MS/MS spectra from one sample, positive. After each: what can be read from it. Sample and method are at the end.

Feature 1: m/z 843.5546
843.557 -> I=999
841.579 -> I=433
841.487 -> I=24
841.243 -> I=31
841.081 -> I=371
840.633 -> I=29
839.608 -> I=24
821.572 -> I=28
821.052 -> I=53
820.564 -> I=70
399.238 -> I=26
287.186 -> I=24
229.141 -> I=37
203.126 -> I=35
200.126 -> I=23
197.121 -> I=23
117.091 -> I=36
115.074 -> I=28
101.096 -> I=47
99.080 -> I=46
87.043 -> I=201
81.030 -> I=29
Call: By mass alone: 101.096 C6H13O+, 87.043 C4H7O2+. Formula: undetermined. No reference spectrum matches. Observed at 9.2 min.

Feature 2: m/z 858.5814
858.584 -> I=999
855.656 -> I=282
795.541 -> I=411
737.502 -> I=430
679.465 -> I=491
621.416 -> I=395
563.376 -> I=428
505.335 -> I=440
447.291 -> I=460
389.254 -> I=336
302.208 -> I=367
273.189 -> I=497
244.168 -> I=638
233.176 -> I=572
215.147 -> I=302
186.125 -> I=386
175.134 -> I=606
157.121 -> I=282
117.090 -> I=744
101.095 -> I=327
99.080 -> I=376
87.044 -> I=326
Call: By mass alone: 99.080 C6H11O+, 87.044 C4H7O2+. Formula: undetermined. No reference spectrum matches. Observed at 9.2 min.

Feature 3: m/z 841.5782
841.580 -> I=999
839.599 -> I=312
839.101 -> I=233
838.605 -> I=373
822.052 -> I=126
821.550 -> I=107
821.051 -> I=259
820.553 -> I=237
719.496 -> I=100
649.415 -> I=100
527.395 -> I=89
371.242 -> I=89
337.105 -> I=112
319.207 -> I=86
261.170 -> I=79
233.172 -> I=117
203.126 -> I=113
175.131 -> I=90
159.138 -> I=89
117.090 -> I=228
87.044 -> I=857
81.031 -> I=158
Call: By mass alone: 159.138 C9H19O2+, 87.044 C4H7O2+. Formula: undetermined. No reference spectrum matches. Observed at 9.2 min.

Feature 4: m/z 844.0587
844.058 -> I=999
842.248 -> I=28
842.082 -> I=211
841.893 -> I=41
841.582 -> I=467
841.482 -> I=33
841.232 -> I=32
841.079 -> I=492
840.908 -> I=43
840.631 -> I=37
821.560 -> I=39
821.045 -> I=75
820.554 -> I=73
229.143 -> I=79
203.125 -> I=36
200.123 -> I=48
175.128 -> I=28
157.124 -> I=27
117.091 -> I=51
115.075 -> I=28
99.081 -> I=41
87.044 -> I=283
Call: By mass alone: 117.091 C6H13O2+, 99.081 C6H11O+, 87.044 C4H7O2+. Formula: undetermined. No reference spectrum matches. Observed at 9.2 min.

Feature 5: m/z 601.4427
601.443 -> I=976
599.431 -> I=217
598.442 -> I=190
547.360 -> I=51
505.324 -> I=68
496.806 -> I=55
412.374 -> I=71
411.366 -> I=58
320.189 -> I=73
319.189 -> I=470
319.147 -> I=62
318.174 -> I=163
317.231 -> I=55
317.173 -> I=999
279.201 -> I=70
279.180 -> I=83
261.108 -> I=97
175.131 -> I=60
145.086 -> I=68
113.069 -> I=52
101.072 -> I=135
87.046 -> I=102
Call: Best ion formula, uncertain: C37H61O6+. A better scan would help confirm this. Confidence 0.77. Observed at 9.2 min.
Peaks: 601.443 = C37H61O6+ precursor | 319.189 = C19H27O4+ | 317.231 = C17H33O5+ | 317.173 = C19H25O4+ | 279.180 = C13H27O6+ | 145.086 = C7H13O3+

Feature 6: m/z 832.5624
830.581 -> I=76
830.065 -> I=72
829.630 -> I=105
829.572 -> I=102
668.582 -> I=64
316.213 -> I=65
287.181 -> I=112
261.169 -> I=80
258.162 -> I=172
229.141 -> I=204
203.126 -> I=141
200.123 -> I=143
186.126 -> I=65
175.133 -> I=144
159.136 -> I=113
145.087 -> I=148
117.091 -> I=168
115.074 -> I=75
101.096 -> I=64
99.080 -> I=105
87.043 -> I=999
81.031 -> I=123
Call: By mass alone: 117.091 C6H13O2+, 87.043 C4H7O2+. Formula: undetermined. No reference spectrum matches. Observed at 9.2 min.

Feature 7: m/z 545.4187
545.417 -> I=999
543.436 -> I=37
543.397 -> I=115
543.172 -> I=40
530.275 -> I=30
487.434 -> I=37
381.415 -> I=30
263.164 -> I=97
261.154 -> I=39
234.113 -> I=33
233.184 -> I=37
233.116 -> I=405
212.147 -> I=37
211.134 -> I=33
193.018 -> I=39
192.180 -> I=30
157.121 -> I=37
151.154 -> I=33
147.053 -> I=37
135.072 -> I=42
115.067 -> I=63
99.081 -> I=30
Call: Best ion formula, uncertain: C34H57O5+. Observed at 9.2 min.

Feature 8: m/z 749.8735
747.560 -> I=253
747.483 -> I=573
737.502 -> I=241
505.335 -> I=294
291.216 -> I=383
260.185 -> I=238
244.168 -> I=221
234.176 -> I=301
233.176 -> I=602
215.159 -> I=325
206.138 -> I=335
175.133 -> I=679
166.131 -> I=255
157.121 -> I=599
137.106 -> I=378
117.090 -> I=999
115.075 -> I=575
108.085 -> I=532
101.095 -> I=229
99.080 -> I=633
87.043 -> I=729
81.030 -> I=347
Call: By mass alone: 137.106 C8H13N2+, 115.075 C6H11O2+. Formula: undetermined. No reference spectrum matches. Observed at 9.2 min.

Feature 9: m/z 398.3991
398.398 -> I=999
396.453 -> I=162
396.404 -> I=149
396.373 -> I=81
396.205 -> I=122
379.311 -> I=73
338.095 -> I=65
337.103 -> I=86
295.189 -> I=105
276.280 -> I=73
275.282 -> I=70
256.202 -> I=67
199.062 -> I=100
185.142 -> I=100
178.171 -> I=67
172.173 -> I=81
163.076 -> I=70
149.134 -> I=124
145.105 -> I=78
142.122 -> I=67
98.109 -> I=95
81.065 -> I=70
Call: Best ion formula, uncertain: C25H52NO2+. Observed at 9.3 min.

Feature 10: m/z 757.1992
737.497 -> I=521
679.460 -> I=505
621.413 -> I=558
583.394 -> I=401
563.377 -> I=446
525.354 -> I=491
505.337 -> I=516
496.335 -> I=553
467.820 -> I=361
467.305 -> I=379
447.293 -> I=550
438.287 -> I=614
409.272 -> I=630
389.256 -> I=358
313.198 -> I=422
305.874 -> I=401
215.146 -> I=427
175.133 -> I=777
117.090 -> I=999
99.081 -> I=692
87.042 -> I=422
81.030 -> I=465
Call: By mass alone: 99.081 C6H11O+. Formula: undetermined. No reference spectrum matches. Observed at 9.3 min.

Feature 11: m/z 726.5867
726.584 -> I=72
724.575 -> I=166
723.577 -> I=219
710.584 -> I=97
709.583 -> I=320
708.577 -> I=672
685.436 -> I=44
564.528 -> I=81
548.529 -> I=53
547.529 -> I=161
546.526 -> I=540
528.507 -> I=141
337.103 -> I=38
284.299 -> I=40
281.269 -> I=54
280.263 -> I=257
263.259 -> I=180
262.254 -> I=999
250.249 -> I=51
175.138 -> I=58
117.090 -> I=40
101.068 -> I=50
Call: Tentatively the lipid HexCer 36:2;O2 (C42H79NO8, [M+H]+). Confidence 0.64. Observed at 9.3 min.
Peaks: 726.584 = C42H80NO8+ precursor | 708.577 = C42H78NO7+ | 546.526 = C36H68NO2+ | 280.263 = C18H34NO+ | 262.254 = C18H32N+ | 117.090 = C6H13O2+

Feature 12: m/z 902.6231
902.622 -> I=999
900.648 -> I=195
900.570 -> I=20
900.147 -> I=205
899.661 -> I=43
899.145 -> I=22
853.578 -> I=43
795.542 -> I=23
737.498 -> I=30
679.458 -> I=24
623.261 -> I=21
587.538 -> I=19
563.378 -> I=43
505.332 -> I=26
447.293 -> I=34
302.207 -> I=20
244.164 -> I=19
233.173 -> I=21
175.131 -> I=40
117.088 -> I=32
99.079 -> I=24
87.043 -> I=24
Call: By mass alone: 87.043 C4H7O2+. Formula: undetermined. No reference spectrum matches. Observed at 9.3 min.

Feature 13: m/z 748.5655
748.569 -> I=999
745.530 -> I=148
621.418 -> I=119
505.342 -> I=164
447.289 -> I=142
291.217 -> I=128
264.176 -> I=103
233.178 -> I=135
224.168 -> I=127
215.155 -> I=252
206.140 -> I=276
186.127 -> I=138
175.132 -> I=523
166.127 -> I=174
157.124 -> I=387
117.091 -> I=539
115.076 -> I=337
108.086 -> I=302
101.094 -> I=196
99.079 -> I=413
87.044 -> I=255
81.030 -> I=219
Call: Best ion formula, uncertain: C42H79NNaO8+. This ion alone may not settle the call. Observed at 9.3 min.

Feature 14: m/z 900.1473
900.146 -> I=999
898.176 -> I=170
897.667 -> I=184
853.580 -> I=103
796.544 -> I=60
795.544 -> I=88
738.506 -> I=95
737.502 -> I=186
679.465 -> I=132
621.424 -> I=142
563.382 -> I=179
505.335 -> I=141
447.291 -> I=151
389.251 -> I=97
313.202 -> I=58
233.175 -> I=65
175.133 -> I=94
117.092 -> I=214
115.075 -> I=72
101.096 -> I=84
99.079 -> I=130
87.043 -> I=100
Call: By mass alone: 117.092 C6H13O2+, 101.096 C6H13O+. Formula: undetermined. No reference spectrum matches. Observed at 9.3 min.

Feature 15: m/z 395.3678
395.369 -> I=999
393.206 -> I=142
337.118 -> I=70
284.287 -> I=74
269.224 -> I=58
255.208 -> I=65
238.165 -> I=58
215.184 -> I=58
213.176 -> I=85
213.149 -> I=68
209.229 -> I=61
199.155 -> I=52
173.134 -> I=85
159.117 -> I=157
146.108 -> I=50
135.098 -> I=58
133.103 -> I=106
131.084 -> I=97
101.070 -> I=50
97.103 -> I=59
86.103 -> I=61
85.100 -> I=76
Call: Best ion formula, uncertain: C29H47+. A better scan would help confirm this. Observed at 9.3 min.

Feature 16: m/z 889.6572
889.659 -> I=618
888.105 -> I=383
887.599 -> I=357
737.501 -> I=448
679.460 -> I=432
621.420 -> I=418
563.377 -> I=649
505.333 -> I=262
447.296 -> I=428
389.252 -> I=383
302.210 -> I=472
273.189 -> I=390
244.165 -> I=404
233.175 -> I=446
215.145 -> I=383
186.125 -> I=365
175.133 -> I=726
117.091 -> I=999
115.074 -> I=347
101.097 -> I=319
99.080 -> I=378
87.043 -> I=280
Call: By mass alone: 117.091 C6H13O2+, 101.097 C6H13O+. Formula: undetermined. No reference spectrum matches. Observed at 9.3 min.

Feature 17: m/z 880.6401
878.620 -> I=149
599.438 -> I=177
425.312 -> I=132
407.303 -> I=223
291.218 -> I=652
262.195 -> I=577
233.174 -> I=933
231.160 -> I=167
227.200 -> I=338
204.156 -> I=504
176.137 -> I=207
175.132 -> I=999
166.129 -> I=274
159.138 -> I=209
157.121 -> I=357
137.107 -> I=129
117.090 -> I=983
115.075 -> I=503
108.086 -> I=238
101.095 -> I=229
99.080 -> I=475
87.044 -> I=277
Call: By mass alone: 137.107 C8H13N2+, 87.044 C4H7O2+. Formula: undetermined. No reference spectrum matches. Observed at 9.3 min.

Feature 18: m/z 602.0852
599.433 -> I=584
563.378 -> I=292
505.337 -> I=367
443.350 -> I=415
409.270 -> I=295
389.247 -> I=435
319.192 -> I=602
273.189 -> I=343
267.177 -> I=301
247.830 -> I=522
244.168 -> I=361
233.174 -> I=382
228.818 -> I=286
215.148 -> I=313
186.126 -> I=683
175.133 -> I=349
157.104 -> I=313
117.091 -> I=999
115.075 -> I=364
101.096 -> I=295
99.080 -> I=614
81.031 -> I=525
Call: By mass alone: 101.096 C6H13O+. Formula: undetermined. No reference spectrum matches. Observed at 9.3 min.

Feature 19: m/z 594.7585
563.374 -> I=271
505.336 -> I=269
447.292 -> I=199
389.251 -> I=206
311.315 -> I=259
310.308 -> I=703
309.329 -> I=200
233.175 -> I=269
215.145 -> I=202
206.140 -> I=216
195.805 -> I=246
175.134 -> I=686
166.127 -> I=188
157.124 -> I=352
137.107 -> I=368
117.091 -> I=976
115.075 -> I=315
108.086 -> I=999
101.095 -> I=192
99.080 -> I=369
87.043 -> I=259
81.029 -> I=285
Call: By mass alone: 137.107 C8H13N2+, 117.091 C6H13O2+. Formula: undetermined. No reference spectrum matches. Observed at 9.4 min.

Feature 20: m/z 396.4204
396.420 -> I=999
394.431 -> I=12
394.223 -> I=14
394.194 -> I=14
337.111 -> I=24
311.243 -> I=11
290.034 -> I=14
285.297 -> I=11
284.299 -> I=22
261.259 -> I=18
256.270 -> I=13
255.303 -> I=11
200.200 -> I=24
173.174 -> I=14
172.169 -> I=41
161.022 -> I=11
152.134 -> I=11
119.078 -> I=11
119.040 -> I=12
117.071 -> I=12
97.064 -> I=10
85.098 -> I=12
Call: Best ion formula, uncertain: C26H54NO+. Observed at 9.4 min.

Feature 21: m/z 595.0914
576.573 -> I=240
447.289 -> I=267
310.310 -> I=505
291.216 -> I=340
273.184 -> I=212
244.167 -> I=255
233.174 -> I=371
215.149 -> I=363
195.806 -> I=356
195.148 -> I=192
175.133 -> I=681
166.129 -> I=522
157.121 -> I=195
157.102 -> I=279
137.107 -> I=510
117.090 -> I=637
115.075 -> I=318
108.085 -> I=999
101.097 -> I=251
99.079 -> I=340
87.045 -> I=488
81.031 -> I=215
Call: By mass alone: 157.102 C12H13+, 137.107 C8H13N2+, 101.097 C6H13O+, 87.045 C4H7O2+. Formula: undetermined. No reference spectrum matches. Observed at 9.4 min.

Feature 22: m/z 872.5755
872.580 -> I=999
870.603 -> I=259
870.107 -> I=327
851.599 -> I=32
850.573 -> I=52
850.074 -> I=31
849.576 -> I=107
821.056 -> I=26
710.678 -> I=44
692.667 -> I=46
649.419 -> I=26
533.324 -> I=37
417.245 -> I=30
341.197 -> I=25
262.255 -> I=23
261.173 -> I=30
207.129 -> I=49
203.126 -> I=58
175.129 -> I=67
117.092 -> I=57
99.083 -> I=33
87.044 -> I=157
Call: By mass alone: 87.044 C4H7O2+. Formula: undetermined. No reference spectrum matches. Observed at 9.4 min.

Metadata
Organism: Homo sapiens
MS platform: maXis
Study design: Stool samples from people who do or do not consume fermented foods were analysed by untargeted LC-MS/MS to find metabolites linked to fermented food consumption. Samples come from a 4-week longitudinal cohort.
Material: feces
Title: Danone fermentation study
